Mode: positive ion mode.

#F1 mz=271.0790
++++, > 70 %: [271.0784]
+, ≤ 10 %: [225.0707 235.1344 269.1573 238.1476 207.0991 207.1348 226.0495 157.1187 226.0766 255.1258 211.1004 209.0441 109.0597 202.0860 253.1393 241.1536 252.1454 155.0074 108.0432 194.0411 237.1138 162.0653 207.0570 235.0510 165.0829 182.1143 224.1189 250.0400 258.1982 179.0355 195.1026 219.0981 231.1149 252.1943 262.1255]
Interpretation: Ion formula C10H16NaO7+; adduct and structure open. This scan alone may not settle the call. Retention time: 2.6 min.

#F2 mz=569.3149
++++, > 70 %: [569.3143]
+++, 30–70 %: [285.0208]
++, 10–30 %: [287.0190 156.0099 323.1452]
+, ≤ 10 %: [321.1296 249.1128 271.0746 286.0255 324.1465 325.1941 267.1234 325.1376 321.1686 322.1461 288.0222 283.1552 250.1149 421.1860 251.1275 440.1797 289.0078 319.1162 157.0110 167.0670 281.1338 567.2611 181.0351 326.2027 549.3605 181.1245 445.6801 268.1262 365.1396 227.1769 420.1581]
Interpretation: Best ion formula, uncertain: C24H50NaO13+. This ion alone may not settle the call. Retention time: 2.6 min.

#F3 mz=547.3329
++++, > 70 %: [133.0840 [C6H13O3+] 547.3339 [C24H51O13+ precursor]]
+++, 30–70 %: [89.0556 177.1115 [C8H17O4+]]
++, 10–30 %: [545.2023 221.1385 [C10H21O5+]]
+, ≤ 10 %: [353.2252 337.1074 271.0794 [C12H15O7+] 87.0389 265.1629 [C12H25O6+] 503.3020 [C22H47O12+ loss of C2H4O] 178.1158 327.2023 [C14H31O8+] 309.1951 307.1509 283.1784 131.0606 134.0823 299.1436 459.2830 249.1104 [C14H17O4+] 90.0586 297.1285 371.2415 267.1184 365.1297 323.1421 132.0706 354.1224 219.1017 91.0705 263.1180 175.0926 407.1421 287.0347]
Interpretation: Tentatively dodecaethylene glycol, OCCOCCOCCOCCOCCOCCOCCOCCOCCOCCOCCOCCO (C24H50O13, [M+H]+). Class: Organooxygen compounds. This scan alone may not settle the call. (p = 0.63). Retention time: 2.6 min.
Structure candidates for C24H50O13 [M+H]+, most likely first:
- dodecaethylene glycol, OCCOCCOCCOCCOCCOCCOCCOCCOCCOCCOCCOCCO 0.63
- other 0.37

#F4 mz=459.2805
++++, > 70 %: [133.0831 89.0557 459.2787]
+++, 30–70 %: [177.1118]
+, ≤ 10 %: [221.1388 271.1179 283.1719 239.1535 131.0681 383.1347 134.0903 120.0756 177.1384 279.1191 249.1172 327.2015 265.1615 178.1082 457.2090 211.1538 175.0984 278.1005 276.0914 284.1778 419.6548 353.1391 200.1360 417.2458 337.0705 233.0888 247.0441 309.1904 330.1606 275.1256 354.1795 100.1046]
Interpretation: Ion formula C20H43O11+; adduct and structure open. This scan alone may not settle the call. Some main peaks are unassigned, so the spectrum may be mixed. Retention time: 2.5 min.

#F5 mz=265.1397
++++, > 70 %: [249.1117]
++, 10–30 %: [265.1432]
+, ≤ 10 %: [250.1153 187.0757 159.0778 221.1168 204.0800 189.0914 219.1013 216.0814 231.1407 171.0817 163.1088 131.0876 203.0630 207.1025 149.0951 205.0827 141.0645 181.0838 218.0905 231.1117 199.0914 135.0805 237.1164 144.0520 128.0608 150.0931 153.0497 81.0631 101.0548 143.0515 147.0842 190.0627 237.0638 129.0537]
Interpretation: Best ion formula, uncertain: C13H22NaO4+. This ion alone may not settle the call. Retention time: 2.6 min.

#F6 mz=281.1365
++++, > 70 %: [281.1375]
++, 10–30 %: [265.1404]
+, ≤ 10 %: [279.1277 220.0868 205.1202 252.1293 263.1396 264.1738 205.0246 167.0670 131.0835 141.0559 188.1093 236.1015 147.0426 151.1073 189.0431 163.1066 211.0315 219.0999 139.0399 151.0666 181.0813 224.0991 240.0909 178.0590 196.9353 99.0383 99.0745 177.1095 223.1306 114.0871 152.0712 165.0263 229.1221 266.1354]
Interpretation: Best ion formula, uncertain: C15H21O5+. This scan alone may not settle the call. Retention time: 2.5 min.

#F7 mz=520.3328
++++, > 70 %: [503.3072 [C22H47O12+ loss of NH3] 520.3316 [C22H50NO12+ precursor]]
+++, 30–70 %: [133.0831 177.1099 [C8H17O4+ (*CCOCCOCCOCCO)] 267.1574 [C15H23O4+]]
++, 10–30 %: [89.0551 504.3096 265.1653 [C12H25O6+ (*CCOCCOCCOCCOCCOCCO)] 277.0703]
+, ≤ 10 %: [178.1146 277.1034 [C15H17O5+] 505.3092 459.2797 [C20H43O11+ (*OCCOCCOCCOCCOCCOCCOCCOCCOCCOCCO)] 265.1347 337.1012 281.1347 [C15H21O5+] 279.1180 134.0861 221.1390 [C10H21O5+ (*CCOCCOCCOCCOCCO)] 131.0658 263.0845 268.1675 [C18H22NO+] 293.1337 219.0970 503.2361 309.1938 303.1109 275.0809 239.1518 283.1705 220.1064 117.0855 239.2811 279.1504 397.2452 415.2180]
Interpretation: Likely undecaethylene glycol, OCCOCCOCCOCCOCCOCCOCCOCCOCCOCCOCCO (C22H46O12, [M+NH4]+). Class: Organooxygen compounds. (p = 0.82). Retention time: 2.6 min.
Structure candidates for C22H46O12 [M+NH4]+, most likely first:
- undecaethylene glycol, OCCOCCOCCOCCOCCOCCOCCOCCOCCOCCOCCO 0.82
- other 0.18

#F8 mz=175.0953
++++, > 70 %: [157.0844 [C8H13O3+ loss of H2O] 175.0950 [C8H15O4+ precursor]]
++, 10–30 %: [111.0770 129.0884 83.0791]
+, ≤ 10 %: [154.0552 121.0568 133.0285 91.0512 108.0599 119.0452 103.0353 139.0718 76.0347 143.9320]
Interpretation: C8H15O4+; most likely C8H14O4 as [M+H]+. No structure assigned. This scan alone may not settle the call. (p = 0.88). Retention time: 2.5 min.
Structure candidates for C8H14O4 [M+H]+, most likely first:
- Suberic acid, O=C(O)CCCCCCC(=O)O 0.27
- other 0.73

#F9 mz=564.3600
++++, > 70 %: [564.3579 [C24H54NO13+ precursor] 547.3348 [C24H51O13+ loss of NH3]]
+++, 30–70 %: [133.0844 [C6H13O3+ (*CCOCCOCCO)] 89.0550]
++, 10–30 %: [177.1116 [C8H17O4+ (*CCOCCOCCOCCO)] 548.3362 285.0167 337.1028 221.1378 [C10H21O5+ (*CCOCCOCCOCCOCCO)]]
+, ≤ 10 %: [307.1538 [C17H23O5+] 503.3016 [C22H47O12+ (*OCCOCCOCCOCCOCCOCCOCCOCCOCCOCCOCCO)] 279.1299 323.1481 309.1949 359.1496 281.1357 [C15H21O5+] 339.1471 549.3475 263.1452 [C12H23O6+] 267.1588 [C15H23O4+] 315.0930 271.0805 [C12H15O7+] 319.1147 371.2240 [C16H35O9+ (*OCCOCCOCCOCCOCCOCCOCCOCCO)] 313.1610 459.2823 305.0937 529.3179 [C24H49O12+ loss of H2O + NH3] 485.2891 [C22H45O11+ (*CCOCCOCCOCCOCCOCCOCCOCCOCCOCCOCCO)] 131.0660 265.1928 [C20H25+] 317.1027 353.2174 249.0928 355.1127 415.2514 [C18H39O10+ (*OCCOCCOCCOCCOCCOCCOCCOCCOCCO)]]
Interpretation: Likely dodecaethylene glycol, OCCOCCOCCOCCOCCOCCOCCOCCOCCOCCOCCOCCO (C24H50O13, [M+NH4]+). Class: Organooxygen compounds. (p = 0.80). Retention time: 2.6 min.
Structure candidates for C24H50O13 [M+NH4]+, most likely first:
- dodecaethylene glycol, OCCOCCOCCOCCOCCOCCOCCOCCOCCOCCOCCOCCO 0.80
- other 0.20

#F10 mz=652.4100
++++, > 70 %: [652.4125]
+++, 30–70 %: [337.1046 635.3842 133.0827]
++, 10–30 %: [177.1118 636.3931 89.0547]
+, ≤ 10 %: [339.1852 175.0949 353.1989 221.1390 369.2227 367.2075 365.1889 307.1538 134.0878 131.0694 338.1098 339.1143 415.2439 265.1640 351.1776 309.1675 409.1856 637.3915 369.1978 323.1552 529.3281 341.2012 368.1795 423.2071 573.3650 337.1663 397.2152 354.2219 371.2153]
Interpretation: Best ion formula, uncertain: C28H62NO15+. This scan alone may not settle the call. Retention time: 2.7 min.

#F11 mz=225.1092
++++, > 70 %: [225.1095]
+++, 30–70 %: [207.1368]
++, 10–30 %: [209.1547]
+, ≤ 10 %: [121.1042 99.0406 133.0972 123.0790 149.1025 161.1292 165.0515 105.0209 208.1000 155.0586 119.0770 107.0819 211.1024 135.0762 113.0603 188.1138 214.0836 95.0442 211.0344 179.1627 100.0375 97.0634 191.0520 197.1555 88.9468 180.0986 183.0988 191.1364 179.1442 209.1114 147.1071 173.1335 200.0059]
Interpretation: Best ion formula, uncertain: C10H18NaO4+. This ion alone may not settle the call. Retention time: 2.6 min.

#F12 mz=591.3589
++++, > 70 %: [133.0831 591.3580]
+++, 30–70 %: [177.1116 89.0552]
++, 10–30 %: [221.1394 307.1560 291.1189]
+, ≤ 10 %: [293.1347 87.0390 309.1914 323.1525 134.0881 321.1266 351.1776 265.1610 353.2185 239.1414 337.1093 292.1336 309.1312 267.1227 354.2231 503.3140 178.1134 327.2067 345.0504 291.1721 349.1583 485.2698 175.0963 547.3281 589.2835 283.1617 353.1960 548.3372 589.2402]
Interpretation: Ion formula C26H55O14+; adduct and structure open. This scan alone may not settle the call. Retention time: 2.6 min.

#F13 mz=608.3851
++++, > 70 %: [608.3829 [C26H58NO14+ precursor] 591.3590 [C26H55O14+ loss of NH3]]
+++, 30–70 %: [177.1117 [C8H17O4+] 291.1172]
++, 10–30 %: [133.0828 89.0553 307.1545 [C17H23O5+] 592.3561 [C25H54NO14+ loss of CH4] 351.1815 309.1963 323.1474 [C17H23O6+]]
+, ≤ 10 %: [365.1353 337.0991 [C9H21O13+] 369.2241 295.1212 367.1678 325.1998 [C18H29O5+] 178.1135 249.1055 295.1544 [C16H23O5+] 309.1605 309.1334 [C16H21O6+] 393.1877 265.1031 [C14H17O5+] 606.3383 284.1606 441.2646 367.2044 397.2518 175.0965 [C8H15O4+] 593.3688 223.1534 [C10H23O5+] 265.1363 87.0400 353.1828 308.1638 [C20H22NO2+]]
Interpretation: Ion formula C26H58NO14+; adduct and structure open. This scan alone may not settle the call. (p = 0.92). Retention time: 2.6 min.

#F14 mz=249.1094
++++, > 70 %: [157.0480 [C7H9O4+ loss of C7H8]]
++, 10–30 %: [249.1118 [C14H17O4+ precursor] 158.0513]
+, ≤ 10 %: [175.0599 203.0910 133.0477 [C5H9O4+] 129.0163 [C5H5O4+] 115.0365 157.0131 185.0426 213.0778 189.0907 139.0025 159.0778 231.1047 204.0868]
Interpretation: Ion formula C14H17O4+; adduct and structure open. This scan alone may not settle the call. (p = 0.92). Retention time: 2.6 min.

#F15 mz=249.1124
++++, > 70 %: [249.1121 [C14H17O4+ precursor]]
++, 10–30 %: [157.0484 [C7H9O4+ loss of C7H8]]
+, ≤ 10 %: [187.0766 189.0904 [C12H13O2+ loss of C2H4O2] 159.0778 204.0786 131.0824 161.0939 [C11H13O+ loss of C3H4O3] 221.1170 [C13H17O3+ loss of CO] 231.1002 [C14H15O3+ loss of H2O] 129.0669 232.1031 219.1062 188.0757 158.0478 145.0572 234.0843 170.0704 173.0593 [C11H9O2+ loss of C3H8O2] 175.0743 [C11H11O2+ loss of C3H6O2] 203.0705 [C12H11O3+ loss of C2H6O] 217.0804 191.0703 [C11H11O3+ loss of C3H6O] 216.0770 185.0416 138.9999 190.0599 205.0848 160.0873 107.0486 [C7H7O+] 121.0592 144.0540 221.0836 175.0584 178.0753 192.0736]
Interpretation: Ion formula C14H17O4+; adduct and structure open. This scan alone may not settle the call. (p = 0.97). Retention time: 2.6 min.

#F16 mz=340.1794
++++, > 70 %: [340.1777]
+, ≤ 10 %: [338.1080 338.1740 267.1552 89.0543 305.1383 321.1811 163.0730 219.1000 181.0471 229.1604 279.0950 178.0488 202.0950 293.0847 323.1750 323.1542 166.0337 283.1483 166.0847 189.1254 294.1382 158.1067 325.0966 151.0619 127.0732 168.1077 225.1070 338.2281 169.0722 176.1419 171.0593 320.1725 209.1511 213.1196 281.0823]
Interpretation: Neutral losses: NH3 to 323.1542, HF to 320.1725, C2H6O to 294.1382. Retention time: 2.7 min.

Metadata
Sample origin: Homo sapiens
Mass spectrometer: maXis
Clinical group: healthy
Material: skin
Dataset: DrugMetabolism
